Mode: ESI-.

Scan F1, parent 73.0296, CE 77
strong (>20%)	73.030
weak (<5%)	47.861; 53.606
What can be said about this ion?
Composition C3H5O2-; not identified further. A better scan would help confirm this. It comes off at 18.2 min.

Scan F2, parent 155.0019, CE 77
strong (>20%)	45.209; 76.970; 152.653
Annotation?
Composition C3H7O5S-; not identified further. A better scan would help confirm this. (p = 0.91). It comes off at 18.2 min.
Peak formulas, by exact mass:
- 76.970 CHO2S- (C2H6O3 lost)
Chance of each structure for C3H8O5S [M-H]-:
- methyl 2,2-dihydroxyethanesulfonate, COS(=O)(=O)CC(O)O: 12%
- none of these: 88%

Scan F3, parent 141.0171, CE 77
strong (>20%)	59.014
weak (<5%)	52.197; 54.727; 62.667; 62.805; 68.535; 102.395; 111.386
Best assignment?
Best ion formula, uncertain: C4H6NaO4-. This ion alone may not settle the call. (p = 0.72). It comes off at 18.2 min.
Peak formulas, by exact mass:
- 59.014 C2H3O2- (C2H3NaO2 lost)

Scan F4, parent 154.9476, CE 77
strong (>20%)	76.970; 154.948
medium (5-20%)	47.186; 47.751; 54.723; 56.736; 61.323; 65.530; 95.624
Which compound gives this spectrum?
Best ion formula, uncertain: C2H3O4S2-. A better scan would help confirm this. The spectrum may be mixed. It comes off at 18.3 min.

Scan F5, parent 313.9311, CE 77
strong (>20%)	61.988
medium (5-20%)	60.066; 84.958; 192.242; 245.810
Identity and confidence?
Reads as inorganic or metal-containing ion. A better scan would help confirm this. (p = 0.78). It comes off at 18.3 min.

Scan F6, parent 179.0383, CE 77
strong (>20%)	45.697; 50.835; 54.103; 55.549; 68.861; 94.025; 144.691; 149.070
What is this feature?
Best ion formula, uncertain: C6H11O4S-. A better scan would help confirm this. Some main peaks are unassigned, so the spectrum may be mixed. It comes off at 18.3 min.

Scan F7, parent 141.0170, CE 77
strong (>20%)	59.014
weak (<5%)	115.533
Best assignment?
Best ion formula, uncertain: C4H6NaO4-. This ion alone may not settle the call. (p = 0.66). It comes off at 18.2 min.
Peak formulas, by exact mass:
- 59.014 C2H3O2- (C2H3NaO2 lost)

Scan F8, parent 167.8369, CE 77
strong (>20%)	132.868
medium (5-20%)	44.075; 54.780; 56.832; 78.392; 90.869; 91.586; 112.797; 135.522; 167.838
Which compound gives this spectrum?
Reads as inorganic or metal-containing ion. A better scan would help confirm this. (p = 0.78). It comes off at 18.2 min.

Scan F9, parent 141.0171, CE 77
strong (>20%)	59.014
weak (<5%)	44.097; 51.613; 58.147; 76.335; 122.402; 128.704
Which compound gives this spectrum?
Best ion formula, uncertain: C4H6NaO4-. This ion alone may not settle the call. (p = 0.88). It comes off at 18.3 min.
Peak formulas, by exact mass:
- 59.014 C2H3O2- (C2H3NaO2 lost)

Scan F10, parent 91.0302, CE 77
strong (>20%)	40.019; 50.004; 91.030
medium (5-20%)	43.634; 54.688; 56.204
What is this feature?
Composition C5H3N2-; not identified further. A better scan would help confirm this. It comes off at 18.2 min.

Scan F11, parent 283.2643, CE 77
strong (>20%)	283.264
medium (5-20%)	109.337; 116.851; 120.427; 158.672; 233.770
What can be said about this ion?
Composition C18H35O2-; not identified further. A better scan would help confirm this. It comes off at 18.2 min.

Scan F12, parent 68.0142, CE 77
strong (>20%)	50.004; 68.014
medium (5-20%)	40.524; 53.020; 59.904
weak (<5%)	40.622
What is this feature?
Ion C3H2NO-, likely [M-H]- of C3H3NO; structure open. (p = 0.91). It comes off at 18.3 min.
Peak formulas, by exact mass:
- 50.004 C3N- (H2O lost)
- 68.014 precursor
Chance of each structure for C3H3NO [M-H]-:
- 2-aminocycloprop-2-en-1-one, Nc1cc1=O: 14%
- Propiolamide, C#CC(N)=O: 6%
- 2-hydroxyprop-2-enenitrile, C=C(O)C#N: 3%
- none of these: 77%

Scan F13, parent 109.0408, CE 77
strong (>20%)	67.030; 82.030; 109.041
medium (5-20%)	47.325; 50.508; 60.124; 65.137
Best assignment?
Ion C5H5N2O-, likely [M-H]- of C5H6N2O; structure open. (p = 0.98). It comes off at 18.2 min.
Peak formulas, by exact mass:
- 67.030 C3H3N2- (C2H2O lost)
- 82.030 C4H4NO- (HCN lost)
- 109.041 precursor
Chance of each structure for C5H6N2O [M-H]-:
- N-[(Z)-2-cyanoethenyl]acetamide, CC(=O)NC=CC#N: 31%
- N-(1-cyanoethenyl)acetamide, C=C(C#N)NC(C)=O: 12%
- 1-Acetylimidazole, CC(=O)n1ccnc1: 4%
- none of these: 53%

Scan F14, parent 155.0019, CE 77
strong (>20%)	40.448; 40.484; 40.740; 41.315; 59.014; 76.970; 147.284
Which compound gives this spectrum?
Best ion formula, uncertain: C3H7O5S-. It comes off at 18.3 min.

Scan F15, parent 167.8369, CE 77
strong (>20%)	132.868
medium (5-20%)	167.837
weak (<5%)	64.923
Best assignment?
Reads as inorganic or metal-containing ion. A better scan would help confirm this. (p = 0.78). It comes off at 18.2 min.

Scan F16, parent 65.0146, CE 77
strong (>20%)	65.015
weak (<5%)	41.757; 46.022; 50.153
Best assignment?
Composition C3HN2-; not identified further. This ion alone may not settle the call. It comes off at 18.2 min.

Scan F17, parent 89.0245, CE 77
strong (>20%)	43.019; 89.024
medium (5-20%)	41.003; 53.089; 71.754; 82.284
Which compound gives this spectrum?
Composition C3H5O3-; not identified further. (p = 1.00). It comes off at 18.3 min.
Peak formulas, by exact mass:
- 41.003 C2HO- (CH4O2 lost)
- 43.019 C2H3O- (CH2O2 lost)
- 89.024 precursor

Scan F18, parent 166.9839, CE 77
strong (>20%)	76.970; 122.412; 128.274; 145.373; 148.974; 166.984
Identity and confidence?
Reads as inorganic or metal-containing ion. (p = 0.80). It comes off at 18.2 min.

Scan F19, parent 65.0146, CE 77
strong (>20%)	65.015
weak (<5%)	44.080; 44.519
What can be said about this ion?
Composition C3HN2-; not identified further. A better scan would help confirm this. It comes off at 18.2 min.

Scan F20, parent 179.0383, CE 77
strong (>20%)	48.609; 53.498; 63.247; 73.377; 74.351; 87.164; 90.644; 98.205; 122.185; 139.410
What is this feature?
Best ion formula, uncertain: C6H11O4S-. A better scan would help confirm this. Some main peaks are unassigned, so the spectrum may be mixed. It comes off at 18.2 min.

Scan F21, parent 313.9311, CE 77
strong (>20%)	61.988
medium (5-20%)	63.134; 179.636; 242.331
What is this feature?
Reads as inorganic or metal-containing ion. A better scan would help confirm this. (p = 0.78). It comes off at 18.2 min.

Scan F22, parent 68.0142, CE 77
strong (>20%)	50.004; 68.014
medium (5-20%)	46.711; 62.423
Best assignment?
Ion C3H2NO-, likely [M-H]- of C3H3NO; structure open. A better scan would help confirm this. (p = 0.83). It comes off at 18.2 min.
Peak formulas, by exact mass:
- 50.004 C3N- (H2O lost)
- 68.014 precursor
Chance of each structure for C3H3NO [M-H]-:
- 2-aminocycloprop-2-en-1-one, Nc1cc1=O: 11%
- Propiolamide, C#CC(N)=O: 8%
- 3-iminoprop-2-enal, N=C=CC=O: 6%
- Isoxazole, c1cnoc1: 3%
- none of these: 72%

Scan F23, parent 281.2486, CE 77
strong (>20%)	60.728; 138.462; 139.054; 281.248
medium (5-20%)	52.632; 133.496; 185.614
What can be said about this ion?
Composition C18H33O2-; not identified further. A better scan would help confirm this. It comes off at 18.3 min.

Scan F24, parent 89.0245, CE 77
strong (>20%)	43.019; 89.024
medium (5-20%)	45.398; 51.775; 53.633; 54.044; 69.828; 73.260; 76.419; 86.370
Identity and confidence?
Composition C3H5O3-; not identified further. A better scan would help confirm this. It comes off at 18.2 min.

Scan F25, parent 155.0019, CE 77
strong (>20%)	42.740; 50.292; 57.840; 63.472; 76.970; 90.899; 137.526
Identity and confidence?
Composition C3H7O5S-; not identified further. A better scan would help confirm this. It comes off at 18.2 min.

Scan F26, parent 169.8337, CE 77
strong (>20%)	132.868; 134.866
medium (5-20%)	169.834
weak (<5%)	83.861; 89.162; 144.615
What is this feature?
Reads as inorganic or metal-containing ion. A better scan would help confirm this. (p = 0.78). It comes off at 18.3 min.

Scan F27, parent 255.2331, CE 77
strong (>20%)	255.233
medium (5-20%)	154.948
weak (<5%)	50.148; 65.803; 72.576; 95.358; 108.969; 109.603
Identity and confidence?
Composition C16H31O2-; not identified further. A better scan would help confirm this. It comes off at 18.3 min.

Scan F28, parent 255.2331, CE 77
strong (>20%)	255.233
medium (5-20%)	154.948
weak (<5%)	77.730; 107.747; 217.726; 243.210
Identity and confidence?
Composition C16H31O2-; not identified further. A better scan would help confirm this. It comes off at 18.2 min.

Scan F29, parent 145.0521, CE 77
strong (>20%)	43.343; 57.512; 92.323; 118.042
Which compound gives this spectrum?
Composition C7H5N4-; not identified further. A better scan would help confirm this. Some main peaks are unassigned, so the spectrum may be mixed. It comes off at 18.2 min.

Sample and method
Source: Escherichia coli
Mass spectrometer: Thermo Orbitrap Exploris 240
Preparation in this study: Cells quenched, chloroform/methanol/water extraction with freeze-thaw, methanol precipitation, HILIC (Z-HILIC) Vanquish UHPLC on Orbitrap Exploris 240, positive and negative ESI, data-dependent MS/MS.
Time: 4 h
Strain: clinical isolate
Treatment: untreated growth control
Material: bacterial cell pellet
Study: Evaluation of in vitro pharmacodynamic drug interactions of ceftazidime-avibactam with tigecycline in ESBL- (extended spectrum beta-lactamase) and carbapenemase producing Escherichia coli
